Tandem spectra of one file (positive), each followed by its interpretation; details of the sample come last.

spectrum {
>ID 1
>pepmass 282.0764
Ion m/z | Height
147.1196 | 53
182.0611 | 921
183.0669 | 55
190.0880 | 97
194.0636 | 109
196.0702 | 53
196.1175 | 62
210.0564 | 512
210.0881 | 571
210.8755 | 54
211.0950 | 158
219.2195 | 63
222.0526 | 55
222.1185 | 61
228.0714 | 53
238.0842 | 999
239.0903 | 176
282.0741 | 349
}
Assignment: Best ion formula, uncertain: C16H12NO4+. This scan alone may not settle the call. Retention 34 s.

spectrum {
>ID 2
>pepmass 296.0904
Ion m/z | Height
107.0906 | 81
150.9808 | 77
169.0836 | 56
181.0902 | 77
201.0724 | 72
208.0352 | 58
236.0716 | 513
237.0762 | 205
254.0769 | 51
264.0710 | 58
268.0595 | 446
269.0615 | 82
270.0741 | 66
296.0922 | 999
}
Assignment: Best ion formula, uncertain: C17H14NO4+. This scan alone may not settle the call. Retention 110 s.

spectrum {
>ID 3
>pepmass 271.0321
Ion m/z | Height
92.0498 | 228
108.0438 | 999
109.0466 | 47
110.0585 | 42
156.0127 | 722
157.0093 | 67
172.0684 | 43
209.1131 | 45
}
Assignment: Likely sulfamethizole, Cc1nnc(NS(=O)(=O)c2ccc(N)cc2)s1 (C9H10N4O2S2, [M+H]+). Retention 150 s.
Peaks:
  108.0438 = C6H6NO+
  92.0498 = C6H6N+ from *c1ccc(N)cc1
Chance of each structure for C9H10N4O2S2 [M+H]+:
  sulfamethizole, Cc1nnc(NS(=O)(=O)c2ccc(N)cc2)s1, p=0.90
  something else, p=0.10

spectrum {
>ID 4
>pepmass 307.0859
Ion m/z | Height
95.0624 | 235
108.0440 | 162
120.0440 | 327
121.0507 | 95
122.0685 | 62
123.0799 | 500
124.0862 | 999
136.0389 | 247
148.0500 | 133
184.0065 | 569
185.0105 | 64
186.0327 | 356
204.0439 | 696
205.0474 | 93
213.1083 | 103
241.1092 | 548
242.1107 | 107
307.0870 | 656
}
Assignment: Likely Cc1cc(C)nc(NS(=O)(=O)c2ccc(NC=O)cc2)n1 (C13H14N4O3S, [M+H]+). Class: Benzene and substituted derivatives. Retention 156 s.
Peaks:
  307.0870 = precursor
  241.1092 = C13H13N4O+ (loss of H2O2S)
  204.0439 = C6H10N3O3S+
  186.0327 = C6H8N3O2S+ from *S(=O)(=O)Nc1nc(C)cc(C)n1
  184.0065 = C7H6NO3S+ from *S(=O)(=O)c1ccc(NC=O)cc1
  148.0500 = C7H6N3O+
  136.0389 = C7H6NO2+
  124.0862 = C6H10N3+ from *Nc1nc(C)cc(C)n1
  123.0799 = C8H11O+
  121.0507 = C5H5N4+
  120.0440 = C7H6NO+ from *c1ccc(NC=O)cc1
  108.0440 = C6H6NO+
Chance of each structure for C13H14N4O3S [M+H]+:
  Cc1cc(C)nc(NS(=O)(=O)c2ccc(NC=O)cc2)n1, p=0.71
  something else, p=0.29

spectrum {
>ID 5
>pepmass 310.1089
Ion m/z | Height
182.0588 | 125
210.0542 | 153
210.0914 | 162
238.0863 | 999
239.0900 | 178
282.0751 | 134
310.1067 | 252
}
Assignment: Best ion formula, uncertain: C18H16NO4+. Retention 161 s.
Peaks:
  310.1067 = precursor
  282.0751 = C16H12NO4+ (loss of C2H4)
  238.0863 = C15H12NO2+ (loss of C3H4O2)
  210.0914 = C14H12NO+
  210.0542 = C13H8NO2+
  182.0588 = C12H8NO+

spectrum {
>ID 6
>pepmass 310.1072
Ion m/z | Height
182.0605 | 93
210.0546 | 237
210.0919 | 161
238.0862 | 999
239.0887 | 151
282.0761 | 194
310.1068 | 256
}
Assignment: Best ion formula, uncertain: C18H16NO4+. Retention 162 s.
Peaks:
  310.1068 = precursor
  282.0761 = C16H12NO4+ (loss of C2H4)
  238.0862 = C15H12NO2+ (loss of C3H4O2)
  210.0919 = C14H12NO+
  210.0546 = C13H8NO2+
  182.0605 = C12H8NO+

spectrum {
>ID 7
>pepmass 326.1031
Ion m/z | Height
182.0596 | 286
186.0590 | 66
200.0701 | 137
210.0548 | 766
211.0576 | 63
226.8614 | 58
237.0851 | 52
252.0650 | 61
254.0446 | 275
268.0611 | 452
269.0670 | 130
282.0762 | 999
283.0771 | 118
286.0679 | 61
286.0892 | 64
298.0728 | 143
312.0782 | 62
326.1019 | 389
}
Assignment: Composition C18H16NO5+; not identified further. This scan alone may not settle the call. Retention 171 s.
Peaks:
  326.1019 = precursor
  282.0762 = C16H12NO4+ (loss of C2H4O)
  268.0611 = C15H10NO4+ (loss of C3H6O)
  254.0446 = C14H8NO4+ (loss of C4H8O)
  252.0650 = C15H10NO3+ (loss of C3H6O2)
  210.0548 = C13H8NO2+
  200.0701 = C12H10NO2+
  182.0596 = C12H8NO+

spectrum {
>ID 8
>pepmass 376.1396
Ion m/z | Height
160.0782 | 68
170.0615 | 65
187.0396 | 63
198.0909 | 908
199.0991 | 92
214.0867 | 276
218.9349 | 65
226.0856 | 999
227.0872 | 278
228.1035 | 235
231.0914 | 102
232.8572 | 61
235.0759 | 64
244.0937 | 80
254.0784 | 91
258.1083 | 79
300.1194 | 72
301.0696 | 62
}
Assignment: Likely formula C19H21NO7 ([M+H]+, ion C19H22NO7+). Retention 179 s.
Peaks:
  301.0696 = C16H13O6+ (loss of C3H9NO)
  235.0759 = C16H11O2+
  226.0856 = C14H12NO2+
  214.0867 = C13H12NO2+
  198.0909 = C13H12NO+
  187.0396 = C11H7O3+

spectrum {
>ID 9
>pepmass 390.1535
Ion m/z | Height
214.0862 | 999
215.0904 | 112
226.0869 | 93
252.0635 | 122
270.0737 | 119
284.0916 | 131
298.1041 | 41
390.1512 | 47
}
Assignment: Likely formula C20H23NO7 ([M+H]+, ion C20H24NO7+). Retention 183 s.
Peaks:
  390.1512 = precursor
  284.0916 = C16H14NO4+
  270.0737 = C12H14O7+•
  252.0635 = C12H12O6+•
  226.0869 = C14H12NO2+
  214.0862 = C13H12NO2+

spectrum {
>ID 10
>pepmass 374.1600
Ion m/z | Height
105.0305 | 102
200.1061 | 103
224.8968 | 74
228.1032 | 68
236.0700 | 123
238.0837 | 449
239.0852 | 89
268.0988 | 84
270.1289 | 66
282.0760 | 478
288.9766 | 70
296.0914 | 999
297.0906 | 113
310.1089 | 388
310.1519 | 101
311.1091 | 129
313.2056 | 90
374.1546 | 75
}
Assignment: Likely formula C20H23NO6 ([M+H]+, ion C20H24NO6+). Retention 200 s.
Peaks:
  296.0914 = C17H14NO4+ (loss of C3H10O2)
  238.0837 = C12H14O5+•
  200.1061 = C13H14NO+
Chance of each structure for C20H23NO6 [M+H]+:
  COCOc1c(OC)ccc2[nH]c(-c3cc(OC)c(OC)c(OC)c3)cc12, p=0.05
  CCOC(=O)C1=C(C)NC(C)=C(C(=O)OCC)C1c1ccccc1C(=O)O, p=0.04
  CCOC(=O)C1=C(C)N=C(C)C(C(=O)OCC)C1c1ccccc1C(=O)O, p=0.04
  COCOc1c(OC)ccc2cc(-c3cc(OC)c(OC)c(OC)c3)[nH]c12, p=0.04
  something else, p=0.83

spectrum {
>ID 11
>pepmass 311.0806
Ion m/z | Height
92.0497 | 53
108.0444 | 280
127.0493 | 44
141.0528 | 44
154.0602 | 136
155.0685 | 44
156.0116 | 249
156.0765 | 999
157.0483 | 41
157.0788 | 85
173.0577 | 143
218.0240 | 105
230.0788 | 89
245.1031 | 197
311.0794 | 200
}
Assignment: Likely Sulfadimethoxine, COc1cc(NS(=O)(=O)c2ccc(N)cc2)nc(OC)n1 (C12H14N4O4S, [M+H]+). Retention 227 s.
Peaks:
  311.0794 = precursor
  245.1031 = C12H13N4O2+ (loss of H2O2S)
  173.0577 = C9H7N3O+•
  156.0765 = C6H10N3O2+ from *Nc1cc(OC)nc(OC)n1
  156.0116 = C6H6NO2S+ from *S(=O)(=O)c1ccc(N)cc1
  154.0602 = C6H8N3O2+ from *Nc1cc(OC)nc(OC)n1
  127.0493 = C5H7N2O2+
  108.0444 = C6H6NO+
  92.0497 = C6H6N+ from *c1ccc(N)cc1
Chance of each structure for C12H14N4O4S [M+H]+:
  Sulfadimethoxine, COc1cc(NS(=O)(=O)c2ccc(N)cc2)nc(OC)n1, p=0.78
  sulphamoprine, COc1cc(OC)nc(NS(=O)(=O)c2ccc(N)cc2)n1, p=0.09
  Sulfadoxine, COc1ncnc(NS(=O)(=O)c2ccc(N)cc2)c1OC, p=0.05
  something else, p=0.08

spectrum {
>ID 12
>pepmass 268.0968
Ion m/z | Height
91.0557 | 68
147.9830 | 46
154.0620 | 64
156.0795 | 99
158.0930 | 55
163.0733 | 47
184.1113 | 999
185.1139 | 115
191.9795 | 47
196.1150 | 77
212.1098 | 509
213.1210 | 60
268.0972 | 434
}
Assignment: Composition C16H14NO3+; not identified further. This scan alone may not settle the call. Retention 310 s.
Peaks:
  268.0972 = precursor
  184.1113 = C13H14N+ (loss of C3O3)
Chance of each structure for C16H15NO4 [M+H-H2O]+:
  Coumarin 343, O=C(O)c1cc2cc3c4c(c2oc1=O)CCCN4CCC3, p=0.30
  something else, p=0.70

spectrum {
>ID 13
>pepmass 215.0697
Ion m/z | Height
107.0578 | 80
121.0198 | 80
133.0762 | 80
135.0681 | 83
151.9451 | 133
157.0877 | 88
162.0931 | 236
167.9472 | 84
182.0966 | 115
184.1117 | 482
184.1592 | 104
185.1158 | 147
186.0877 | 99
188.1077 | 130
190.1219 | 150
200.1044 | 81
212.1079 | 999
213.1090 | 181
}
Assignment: Small ions: 133.0762 C8H9N2+. Retention 335 s.

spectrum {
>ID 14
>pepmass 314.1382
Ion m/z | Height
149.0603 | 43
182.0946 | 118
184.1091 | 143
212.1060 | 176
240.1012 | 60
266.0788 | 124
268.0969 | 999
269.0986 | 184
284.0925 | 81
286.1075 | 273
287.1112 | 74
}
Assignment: Likely Coumarin 314, CCOC(=O)c1cc2cc3c4c(c2oc1=O)CCCN4CCC3 (C18H19NO4, [M+H]+). Retention 340 s.
Peaks:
  286.1075 = C16H16NO4+ (loss of C2H4)
  284.0925 = C16H14NO4+ (loss of C2H6)
  268.0969 = C16H14NO3+ (loss of C2H6O)
  240.1012 = C15H14NO2+ from *c1cc2cc3c4c(c2oc1=O)CCCN4CCC3
  212.1060 = C14H14NO+
  149.0603 = C9H9O2+
Chance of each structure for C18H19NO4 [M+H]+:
  Coumarin 314, CCOC(=O)c1cc2cc3c4c(c2oc1=O)CCCN4CCC3, p=0.89
  something else, p=0.11

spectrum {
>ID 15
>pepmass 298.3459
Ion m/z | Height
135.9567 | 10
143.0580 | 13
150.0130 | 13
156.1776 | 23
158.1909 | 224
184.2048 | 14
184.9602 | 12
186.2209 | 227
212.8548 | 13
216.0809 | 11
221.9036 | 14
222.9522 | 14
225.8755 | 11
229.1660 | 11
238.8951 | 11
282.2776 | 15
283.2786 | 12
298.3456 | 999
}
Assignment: Composition C20H44N+; not identified further. This scan alone may not settle the call. Retention 394 s.
Peaks:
  298.3456 = precursor
  186.2209 = C12H28N+
  184.2048 = C12H26N+
  158.1909 = C10H24N+

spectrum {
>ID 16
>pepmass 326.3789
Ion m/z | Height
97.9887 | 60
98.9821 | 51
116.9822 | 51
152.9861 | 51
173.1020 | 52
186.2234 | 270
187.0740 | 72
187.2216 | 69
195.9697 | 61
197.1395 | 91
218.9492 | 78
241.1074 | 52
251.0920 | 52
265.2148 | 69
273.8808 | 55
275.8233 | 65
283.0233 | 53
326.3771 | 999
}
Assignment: Best ion formula, uncertain: C22H48N+. Retention 426 s.

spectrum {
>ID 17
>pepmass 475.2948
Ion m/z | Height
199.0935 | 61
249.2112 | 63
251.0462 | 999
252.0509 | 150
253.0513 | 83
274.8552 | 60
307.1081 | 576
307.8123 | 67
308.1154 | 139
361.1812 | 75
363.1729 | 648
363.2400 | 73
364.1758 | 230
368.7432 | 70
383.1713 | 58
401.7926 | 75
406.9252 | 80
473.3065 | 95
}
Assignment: Likely formula C28H43O4P ([M+H]+, ion C28H44O4P+). This scan alone may not settle the call. Retention 479 s.
Peaks:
  363.1729 = C20H28O4P+
  308.1154 = C16H21O4P+•
  307.1081 = C16H20O4P+
  251.0462 = C12H12O4P+
Chance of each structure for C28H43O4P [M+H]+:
  bis(2,4-ditert-butylphenyl) hydrogen phosphate, CC(C)(C)c1ccc(OP(=O)(O)Oc2ccc(C(C)(C)C)cc2C(C)(C)C)c(C(C)(C)C)c1, p=0.30
  bis(2,6-ditert-butylphenyl) hydrogen phosphate, CC(C)(C)c1cccc(C(C)(C)C)c1OP(=O)(O)Oc1c(C(C)(C)C)cccc1C(C)(C)C, p=0.06
  CC(C)(C)CC(C)(C)c1ccc(OP(=O)(O)Oc2ccc(C(C)(C)CC(C)(C)C)cc2)cc1, p=0.03
  bis(3,5-ditert-butylphenyl) hydrogen phosphate, CC(C)(C)c1cc(OP(=O)(O)Oc2cc(C(C)(C)C)cc(C(C)(C)C)c2)cc(C(C)(C)C)c1, p=0.03
  something else, p=0.58

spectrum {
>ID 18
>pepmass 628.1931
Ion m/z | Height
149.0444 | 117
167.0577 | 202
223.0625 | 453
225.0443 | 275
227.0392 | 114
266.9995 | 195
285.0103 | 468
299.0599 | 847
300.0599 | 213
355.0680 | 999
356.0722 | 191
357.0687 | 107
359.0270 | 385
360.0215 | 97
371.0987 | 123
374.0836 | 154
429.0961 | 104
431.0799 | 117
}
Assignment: Likely siloxane background ion. Retention 530 s.

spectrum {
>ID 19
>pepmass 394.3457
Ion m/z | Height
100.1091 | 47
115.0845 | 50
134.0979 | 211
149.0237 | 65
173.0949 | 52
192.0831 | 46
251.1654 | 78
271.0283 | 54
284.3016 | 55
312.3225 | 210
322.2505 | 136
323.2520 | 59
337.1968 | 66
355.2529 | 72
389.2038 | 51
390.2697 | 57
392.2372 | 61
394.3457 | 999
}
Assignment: Best ion formula, uncertain: C28H44N+. Retention 582 s.

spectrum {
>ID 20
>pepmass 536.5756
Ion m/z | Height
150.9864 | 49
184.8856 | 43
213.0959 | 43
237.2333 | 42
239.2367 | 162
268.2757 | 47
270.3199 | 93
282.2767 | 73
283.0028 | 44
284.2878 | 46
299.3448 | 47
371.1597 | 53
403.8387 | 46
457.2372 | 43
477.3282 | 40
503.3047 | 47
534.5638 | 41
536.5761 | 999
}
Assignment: Best ion formula, uncertain: C36H74NO+. Retention 609 s.

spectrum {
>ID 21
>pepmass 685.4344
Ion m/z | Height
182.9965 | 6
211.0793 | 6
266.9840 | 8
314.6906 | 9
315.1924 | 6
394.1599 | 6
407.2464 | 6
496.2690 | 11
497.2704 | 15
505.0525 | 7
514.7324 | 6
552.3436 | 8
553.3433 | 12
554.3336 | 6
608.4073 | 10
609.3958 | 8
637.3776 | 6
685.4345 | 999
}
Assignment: Best ion formula, uncertain: C42H63NaO4P+. This scan alone may not settle the call. Retention 644 s.

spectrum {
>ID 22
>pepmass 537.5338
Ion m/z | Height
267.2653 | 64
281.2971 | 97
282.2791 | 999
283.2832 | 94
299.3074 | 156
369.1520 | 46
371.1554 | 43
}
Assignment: Likely formula C34H68N2O2 ([M+H]+, ion C34H69N2O2+). This scan alone may not settle the call. Retention 673 s.
Peaks:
  282.2791 = C18H36NO+
Chance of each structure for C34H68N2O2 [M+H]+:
  N-[2-(hexadecanoylamino)ethyl]hexadecanamide, CCCCCCCCCCCCCCCC(=O)NCCNC(=O)CCCCCCCCCCCCCCC, p=0.45
  something else, p=0.55

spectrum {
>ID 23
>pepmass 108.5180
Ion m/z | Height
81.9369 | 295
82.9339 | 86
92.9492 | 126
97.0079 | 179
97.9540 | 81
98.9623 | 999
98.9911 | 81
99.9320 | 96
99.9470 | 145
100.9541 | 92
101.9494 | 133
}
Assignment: Likely inorganic or metal-containing ion. Retention 731 s.

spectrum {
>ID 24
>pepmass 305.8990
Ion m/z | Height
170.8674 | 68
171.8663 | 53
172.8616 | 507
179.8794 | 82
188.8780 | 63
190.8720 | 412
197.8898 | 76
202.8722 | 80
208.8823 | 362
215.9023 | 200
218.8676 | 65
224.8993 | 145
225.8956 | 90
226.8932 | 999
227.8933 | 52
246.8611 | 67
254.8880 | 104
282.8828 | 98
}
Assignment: Likely inorganic or metal-containing ion. Retention 740 s.

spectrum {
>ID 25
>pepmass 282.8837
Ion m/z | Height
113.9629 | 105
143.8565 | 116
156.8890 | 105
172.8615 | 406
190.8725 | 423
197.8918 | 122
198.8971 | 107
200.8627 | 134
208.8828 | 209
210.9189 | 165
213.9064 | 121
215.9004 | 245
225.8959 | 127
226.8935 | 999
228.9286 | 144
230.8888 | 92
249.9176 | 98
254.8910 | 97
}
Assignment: Likely inorganic or metal-containing ion. Retention 742 s.

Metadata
Acquired on: impact
Study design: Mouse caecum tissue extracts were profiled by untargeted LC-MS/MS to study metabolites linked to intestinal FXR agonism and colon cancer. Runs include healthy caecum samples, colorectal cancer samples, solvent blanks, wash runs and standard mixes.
Sample: run type: standard; material: standard mix (sulfamethazine, sulfadimethoxine); method: C18 RP-UHPLC, Bruker Maxis Impact, positive ESI
Dataset: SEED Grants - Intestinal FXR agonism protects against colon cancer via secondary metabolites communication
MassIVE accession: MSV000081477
